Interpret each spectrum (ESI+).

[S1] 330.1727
{"peaks": [[67.0546,53,"C5H7+"],[81.0700,68,"C6H9+"],[85.0285,49,"C4H5O2+"],[86.0965,51,"C5H12N+"],[93.0699,61,"C7H9+"],[95.0854,60,"C7H11+"],[107.0856,63,"C8H11+"],[121.1012,47,"C9H13+"],[141.1271,43,"C9H17O+"],[149.1327,52,"C11H17+"],[208.1696,100,"C13H22NO+"],[225.1308,100,"C13H21OS+"],[277.2160,80],[330.1724,54,"precursor"]]}
Annotation: Ion formula probably C16H28NO4S+. (p = 0.57). Observed at 4.7 min.

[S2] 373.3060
{"peaks": [[84.0809,100,"C5H10N+"],[93.0699,5,"C7H9+"],[119.0855,5,"C9H11+"],[130.0862,14,"C6H12NO2+"],[133.1011,5],[135.1168,4,"C10H15+"],[147.1127,10,"C6H15N2O2+"],[159.1169,9,"C12H15+"],[177.1273,41,"C12H17O+"],[237.1483,6],[292.2628,10,"C19H34NO+ (loss of CH7NO3)"],[355.2968,34,"C20H39N2O3+ (loss of H2O)"],[356.3004,4],[373.3075,5,"precursor"]]}
Annotation: Ion formula probably C20H41N2O4+. This scan alone may not settle the call. (p = 0.60). Observed at 4.8 min.

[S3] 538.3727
{"peaks": [[81.0701,10,"C6H9+"],[84.0808,20,"C5H10N+"],[86.0964,20,"C5H12N+"],[89.0596,9],[95.0856,8,"C7H11+"],[128.0707,8,"C6H10NO2+"],[129.0546,13,"C6H9O3+"],[130.0863,100,"C6H12NO2+"],[131.1176,11],[132.1020,20,"C6H14NO2+"],[338.2318,11,"C19H32NO4+"],[355.2638,12],[356.2663,7],[495.3921,7]]}
Annotation: C30H52NO7+; most likely C30H51NO7 as [M+H]+. No structure assigned. Class: Steroids and steroid derivatives. This scan alone may not settle the call. (p = 0.74). Observed at 4.9 min.

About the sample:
Organism or sample type: Homo sapiens
Mass spectrometer: Q Exactive
Study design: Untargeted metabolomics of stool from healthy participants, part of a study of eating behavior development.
Method: C18 RP-UHPLC, Q Exactive, positive mode
Extract: ethanol-water (9:1)
Material: stool
Clinical group: healthy
Title: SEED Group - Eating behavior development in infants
